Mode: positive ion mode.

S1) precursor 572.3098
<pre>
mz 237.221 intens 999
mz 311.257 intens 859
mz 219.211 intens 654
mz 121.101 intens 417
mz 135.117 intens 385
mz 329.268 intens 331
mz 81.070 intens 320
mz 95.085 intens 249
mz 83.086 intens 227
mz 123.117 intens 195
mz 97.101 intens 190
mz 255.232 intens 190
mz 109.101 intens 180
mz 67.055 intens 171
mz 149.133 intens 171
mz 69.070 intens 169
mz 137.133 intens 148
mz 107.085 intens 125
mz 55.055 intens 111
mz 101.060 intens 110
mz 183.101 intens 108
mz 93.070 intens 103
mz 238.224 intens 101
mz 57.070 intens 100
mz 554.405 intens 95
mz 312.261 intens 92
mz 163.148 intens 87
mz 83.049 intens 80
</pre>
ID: Likely the lipid SQMG 16:1 (C25H46O11S, [M+NH4]+). (p = 0.77). RT 243 s.

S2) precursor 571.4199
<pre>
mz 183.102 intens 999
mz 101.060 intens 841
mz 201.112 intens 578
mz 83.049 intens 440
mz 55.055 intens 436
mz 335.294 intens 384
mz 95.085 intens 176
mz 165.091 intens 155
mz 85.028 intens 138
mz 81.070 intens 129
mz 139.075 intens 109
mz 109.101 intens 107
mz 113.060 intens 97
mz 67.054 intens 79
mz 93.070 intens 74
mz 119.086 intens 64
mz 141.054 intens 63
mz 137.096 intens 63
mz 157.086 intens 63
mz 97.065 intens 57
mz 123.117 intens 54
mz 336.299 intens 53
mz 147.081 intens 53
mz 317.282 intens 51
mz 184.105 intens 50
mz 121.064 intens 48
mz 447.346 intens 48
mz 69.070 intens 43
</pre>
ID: Ranked ion formulas (unconfirmed): C32H59O8+ (score 0.83, explains 100%). The first would be C32H58O8 as [M+H]+. Fragments with one fitting formula: 101.060 C5H9O2+, 95.085 C7H11+, 85.028 C4H5O2+, 83.049 C5H7O+, 55.055 C4H7+. RT 246 s.

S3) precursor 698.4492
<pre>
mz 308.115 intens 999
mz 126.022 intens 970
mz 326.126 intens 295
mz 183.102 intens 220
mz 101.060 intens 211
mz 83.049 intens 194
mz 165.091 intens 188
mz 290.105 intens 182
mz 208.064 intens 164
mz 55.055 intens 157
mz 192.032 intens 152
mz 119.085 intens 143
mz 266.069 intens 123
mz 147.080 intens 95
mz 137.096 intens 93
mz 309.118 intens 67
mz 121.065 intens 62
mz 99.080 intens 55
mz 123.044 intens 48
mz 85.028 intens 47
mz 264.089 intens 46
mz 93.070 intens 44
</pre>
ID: Fragments with one fitting formula: 137.096 C9H13O+, 119.085 C9H11+, 101.060 C5H9O2+, 83.049 C5H7O+, 55.055 C4H7+. RT 246 s.

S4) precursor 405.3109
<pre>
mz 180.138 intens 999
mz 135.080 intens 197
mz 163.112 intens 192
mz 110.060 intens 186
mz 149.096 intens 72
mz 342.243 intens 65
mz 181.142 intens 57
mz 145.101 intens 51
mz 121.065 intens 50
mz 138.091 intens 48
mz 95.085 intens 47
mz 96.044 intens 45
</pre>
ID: Ranked ion formulas (unconfirmed): C24H41N2O3+ (score 0.77, explains 96%). The first would be C24H40N2O3 as [M+H]+. Fragments with one fitting formula: 163.112 C11H15O+, 149.096 C10H13O+, 145.101 C11H13+, 121.065 C8H9O+, 110.060 C6H8NO+. RT 243 s.

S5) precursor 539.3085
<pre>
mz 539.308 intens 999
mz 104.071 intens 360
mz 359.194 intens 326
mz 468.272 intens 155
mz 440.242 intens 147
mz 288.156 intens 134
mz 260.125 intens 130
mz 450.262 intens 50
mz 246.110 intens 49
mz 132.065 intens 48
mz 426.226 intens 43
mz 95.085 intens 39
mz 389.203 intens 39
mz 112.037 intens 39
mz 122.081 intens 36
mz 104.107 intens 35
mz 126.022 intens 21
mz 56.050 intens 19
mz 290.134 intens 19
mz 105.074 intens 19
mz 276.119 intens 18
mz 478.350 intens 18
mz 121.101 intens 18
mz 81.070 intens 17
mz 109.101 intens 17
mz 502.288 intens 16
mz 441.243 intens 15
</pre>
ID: Best ion formula, uncertain: C29H44N2NaO6+. (p = 0.65). RT 244 s.

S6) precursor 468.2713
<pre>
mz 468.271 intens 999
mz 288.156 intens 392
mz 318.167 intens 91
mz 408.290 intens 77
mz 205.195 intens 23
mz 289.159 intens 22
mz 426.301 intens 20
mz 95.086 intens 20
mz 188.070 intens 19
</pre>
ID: Best ion formula, uncertain: C26H39NNaO5+. Another ion of the same compound would help confirm this. (p = 0.80). RT 254 s.

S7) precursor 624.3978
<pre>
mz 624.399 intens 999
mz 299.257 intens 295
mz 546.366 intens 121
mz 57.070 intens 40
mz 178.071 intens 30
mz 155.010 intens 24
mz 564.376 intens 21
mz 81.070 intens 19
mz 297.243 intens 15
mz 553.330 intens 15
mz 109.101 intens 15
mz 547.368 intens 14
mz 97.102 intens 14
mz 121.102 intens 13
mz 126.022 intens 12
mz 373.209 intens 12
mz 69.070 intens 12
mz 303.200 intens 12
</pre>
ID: Fragments with one fitting formula: 109.101 C8H13+, 81.070 C6H9+, 57.070 C4H9+. RT 248 s.

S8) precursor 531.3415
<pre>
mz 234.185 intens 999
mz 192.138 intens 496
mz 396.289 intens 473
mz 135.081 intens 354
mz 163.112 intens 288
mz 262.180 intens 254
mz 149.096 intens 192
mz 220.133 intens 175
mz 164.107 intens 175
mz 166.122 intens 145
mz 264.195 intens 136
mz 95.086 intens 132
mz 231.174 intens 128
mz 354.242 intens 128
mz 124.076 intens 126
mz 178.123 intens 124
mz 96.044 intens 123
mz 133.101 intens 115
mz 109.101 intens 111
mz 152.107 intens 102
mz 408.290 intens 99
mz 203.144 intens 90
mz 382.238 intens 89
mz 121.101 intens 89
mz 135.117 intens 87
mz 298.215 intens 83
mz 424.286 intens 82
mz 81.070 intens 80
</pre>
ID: Ion C30H47N2O6+, likely [M+H]+ of C30H46N2O6; structure open. (p = 0.82). RT 253 s.

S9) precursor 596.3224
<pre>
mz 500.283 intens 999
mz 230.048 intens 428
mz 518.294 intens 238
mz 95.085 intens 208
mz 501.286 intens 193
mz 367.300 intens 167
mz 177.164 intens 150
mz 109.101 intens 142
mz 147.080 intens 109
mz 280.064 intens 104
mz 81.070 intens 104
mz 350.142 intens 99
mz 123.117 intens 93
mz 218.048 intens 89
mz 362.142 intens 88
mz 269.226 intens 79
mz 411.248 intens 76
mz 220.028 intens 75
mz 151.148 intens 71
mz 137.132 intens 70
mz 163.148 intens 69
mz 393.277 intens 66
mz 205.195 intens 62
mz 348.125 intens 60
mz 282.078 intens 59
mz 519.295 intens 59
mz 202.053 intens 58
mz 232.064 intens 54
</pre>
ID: Ranked ion formulas (unconfirmed): C31H50NO8S+ (score 0.22, explains 96%). Fragments with one fitting formula: 151.148 C11H19+, 123.117 C9H15+, 109.101 C8H13+, 95.085 C7H11+, 81.070 C6H9+. RT 255 s.

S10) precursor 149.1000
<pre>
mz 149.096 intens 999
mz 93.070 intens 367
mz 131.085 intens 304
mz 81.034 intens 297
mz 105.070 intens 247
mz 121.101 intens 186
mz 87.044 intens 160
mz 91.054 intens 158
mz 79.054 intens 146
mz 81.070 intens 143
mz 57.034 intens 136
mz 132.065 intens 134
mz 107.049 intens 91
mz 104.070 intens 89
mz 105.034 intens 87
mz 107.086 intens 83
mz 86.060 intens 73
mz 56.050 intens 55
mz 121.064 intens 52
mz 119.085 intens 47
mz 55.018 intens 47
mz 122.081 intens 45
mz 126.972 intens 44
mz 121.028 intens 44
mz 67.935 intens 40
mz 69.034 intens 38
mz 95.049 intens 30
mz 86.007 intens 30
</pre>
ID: Not annotated. RT 245 s.

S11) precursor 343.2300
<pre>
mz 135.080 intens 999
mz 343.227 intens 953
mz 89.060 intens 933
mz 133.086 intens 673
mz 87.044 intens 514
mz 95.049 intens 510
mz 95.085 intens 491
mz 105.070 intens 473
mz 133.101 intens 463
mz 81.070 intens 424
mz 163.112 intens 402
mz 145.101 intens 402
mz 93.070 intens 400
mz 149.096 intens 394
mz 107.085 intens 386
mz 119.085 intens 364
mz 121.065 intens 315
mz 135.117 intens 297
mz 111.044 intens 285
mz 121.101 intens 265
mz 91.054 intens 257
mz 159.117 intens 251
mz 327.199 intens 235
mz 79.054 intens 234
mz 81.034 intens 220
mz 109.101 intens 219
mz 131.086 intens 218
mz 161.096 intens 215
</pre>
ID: Fragments with one fitting formula: 133.086 C6H13O3+, 105.070 C8H9+, 95.085 C7H11+, 89.060 C4H9O2+, 87.044 C4H7O2+. Possible markers: 133.086 (polyethylene glycol unit), 89.060 (polyethylene glycol unit). RT 245 s.

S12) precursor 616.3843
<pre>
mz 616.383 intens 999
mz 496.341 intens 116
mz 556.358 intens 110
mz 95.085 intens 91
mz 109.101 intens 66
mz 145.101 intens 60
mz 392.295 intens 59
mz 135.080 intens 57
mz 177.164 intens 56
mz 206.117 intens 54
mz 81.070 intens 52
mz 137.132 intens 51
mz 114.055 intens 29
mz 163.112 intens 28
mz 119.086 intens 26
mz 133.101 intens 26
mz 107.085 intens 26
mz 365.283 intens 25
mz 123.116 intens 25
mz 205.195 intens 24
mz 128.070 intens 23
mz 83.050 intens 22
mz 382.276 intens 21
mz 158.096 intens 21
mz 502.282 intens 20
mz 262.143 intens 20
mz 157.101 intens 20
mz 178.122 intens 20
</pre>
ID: Fragments with one fitting formula: 145.101 C11H13+, 137.132 C10H17+, 109.101 C8H13+, 95.085 C7H11+, 81.070 C6H9+. RT 247 s.

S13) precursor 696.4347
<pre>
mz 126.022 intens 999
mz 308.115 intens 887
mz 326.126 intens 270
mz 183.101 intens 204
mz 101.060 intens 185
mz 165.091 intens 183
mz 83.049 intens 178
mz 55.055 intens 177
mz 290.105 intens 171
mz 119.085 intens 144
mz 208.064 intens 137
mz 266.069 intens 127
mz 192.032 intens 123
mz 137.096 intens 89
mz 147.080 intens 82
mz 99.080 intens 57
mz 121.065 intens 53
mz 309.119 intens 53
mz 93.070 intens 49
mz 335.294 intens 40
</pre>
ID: The ion is C30H66NO16+. This scan alone may not settle the call. RT 251 s.

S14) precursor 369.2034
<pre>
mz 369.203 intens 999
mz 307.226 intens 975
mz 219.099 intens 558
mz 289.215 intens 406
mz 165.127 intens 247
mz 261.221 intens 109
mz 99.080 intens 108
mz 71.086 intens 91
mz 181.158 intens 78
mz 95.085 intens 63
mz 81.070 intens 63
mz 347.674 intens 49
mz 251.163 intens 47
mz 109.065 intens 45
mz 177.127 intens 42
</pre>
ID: Best ion formula, uncertain: C21H30NaO4+. (p = 0.69). RT 254 s.
Candidates for C21H30O4 [M+Na]+, with the chance of each: 19% Algestone, CC(=O)C1(O)C(O)CC2C3CCC4=CC(=O)CCC4(C)C3CCC21C; 81% not listed

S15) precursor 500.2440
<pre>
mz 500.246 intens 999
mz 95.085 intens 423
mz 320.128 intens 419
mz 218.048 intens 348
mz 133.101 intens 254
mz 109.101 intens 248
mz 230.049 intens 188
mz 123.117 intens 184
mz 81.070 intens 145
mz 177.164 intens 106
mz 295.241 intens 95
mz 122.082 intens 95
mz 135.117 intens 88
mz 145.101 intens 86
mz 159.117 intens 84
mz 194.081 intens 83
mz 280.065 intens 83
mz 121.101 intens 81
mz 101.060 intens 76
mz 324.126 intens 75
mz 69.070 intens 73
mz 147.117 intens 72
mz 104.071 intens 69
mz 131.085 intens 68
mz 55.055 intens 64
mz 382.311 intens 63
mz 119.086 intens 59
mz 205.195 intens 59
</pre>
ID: Ranked ion formulas (unconfirmed): C28H38NO5S+ (score 0.12, explains 100%). Fragments with one fitting formula: 133.101 C10H13+, 123.117 C9H15+, 109.101 C8H13+, 95.085 C7H11+, 81.070 C6H9+. RT 253 s.

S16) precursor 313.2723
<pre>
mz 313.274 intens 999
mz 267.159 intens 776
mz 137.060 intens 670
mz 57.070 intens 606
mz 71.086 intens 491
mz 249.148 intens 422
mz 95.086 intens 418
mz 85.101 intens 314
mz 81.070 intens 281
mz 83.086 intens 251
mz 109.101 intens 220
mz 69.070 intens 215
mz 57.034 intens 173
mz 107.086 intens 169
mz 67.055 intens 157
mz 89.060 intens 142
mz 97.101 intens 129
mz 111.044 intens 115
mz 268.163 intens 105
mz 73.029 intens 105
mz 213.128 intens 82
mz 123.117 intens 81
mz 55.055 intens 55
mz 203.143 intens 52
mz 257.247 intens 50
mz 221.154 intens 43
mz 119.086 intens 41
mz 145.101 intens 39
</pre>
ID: Best ion formula, uncertain: C19H37O3+. (p = 0.87). RT 254 s.

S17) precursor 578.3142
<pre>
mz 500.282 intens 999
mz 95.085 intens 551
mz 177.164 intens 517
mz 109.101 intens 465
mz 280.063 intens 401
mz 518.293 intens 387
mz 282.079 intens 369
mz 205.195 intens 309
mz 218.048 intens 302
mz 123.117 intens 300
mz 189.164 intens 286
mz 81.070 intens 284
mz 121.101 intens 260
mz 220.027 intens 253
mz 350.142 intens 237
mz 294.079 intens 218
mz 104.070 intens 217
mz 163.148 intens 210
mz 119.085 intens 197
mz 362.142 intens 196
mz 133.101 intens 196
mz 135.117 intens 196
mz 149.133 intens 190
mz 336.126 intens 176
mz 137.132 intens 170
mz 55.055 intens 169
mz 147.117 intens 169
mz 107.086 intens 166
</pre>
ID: Ion C31H48NO7S+, likely [M+H]+ of C31H47NO7S; structure open. Another ion of the same compound would help confirm this. (p = 0.89). RT 250 s.

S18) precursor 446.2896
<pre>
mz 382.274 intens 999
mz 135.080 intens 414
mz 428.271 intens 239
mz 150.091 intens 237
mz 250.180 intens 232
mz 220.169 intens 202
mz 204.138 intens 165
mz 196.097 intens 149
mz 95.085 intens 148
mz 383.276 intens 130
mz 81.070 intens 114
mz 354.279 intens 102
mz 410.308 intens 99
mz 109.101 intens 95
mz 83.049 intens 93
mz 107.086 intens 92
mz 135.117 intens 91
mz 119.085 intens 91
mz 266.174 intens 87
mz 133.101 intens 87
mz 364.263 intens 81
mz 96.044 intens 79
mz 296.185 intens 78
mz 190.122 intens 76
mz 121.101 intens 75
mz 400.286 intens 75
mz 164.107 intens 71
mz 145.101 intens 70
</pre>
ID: Ion C26H40NO5+, likely [M+H]+ of C26H39NO5; structure open. (p = 0.85). RT 248 s.

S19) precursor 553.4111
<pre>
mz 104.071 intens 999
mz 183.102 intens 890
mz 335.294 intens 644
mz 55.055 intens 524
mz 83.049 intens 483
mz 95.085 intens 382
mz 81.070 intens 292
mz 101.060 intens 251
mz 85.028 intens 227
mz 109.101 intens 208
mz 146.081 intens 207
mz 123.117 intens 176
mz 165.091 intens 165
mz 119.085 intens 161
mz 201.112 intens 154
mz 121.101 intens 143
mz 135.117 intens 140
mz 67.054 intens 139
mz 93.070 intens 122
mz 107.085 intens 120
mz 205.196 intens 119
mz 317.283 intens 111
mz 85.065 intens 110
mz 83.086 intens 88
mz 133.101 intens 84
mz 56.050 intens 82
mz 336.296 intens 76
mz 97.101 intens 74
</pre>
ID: Fragments with one fitting formula: 104.071 C4H10NO2+, 95.085 C7H11+, 83.049 C5H7O+, 81.070 C6H9+, 55.055 C4H7+. RT 247 s.

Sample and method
Source given for the study: environmental samples
Instrument: Q Exactive
Preparation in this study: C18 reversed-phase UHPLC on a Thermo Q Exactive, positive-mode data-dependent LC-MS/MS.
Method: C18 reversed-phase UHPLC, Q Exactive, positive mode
Data set: EMP 500 Metabolomics
Repository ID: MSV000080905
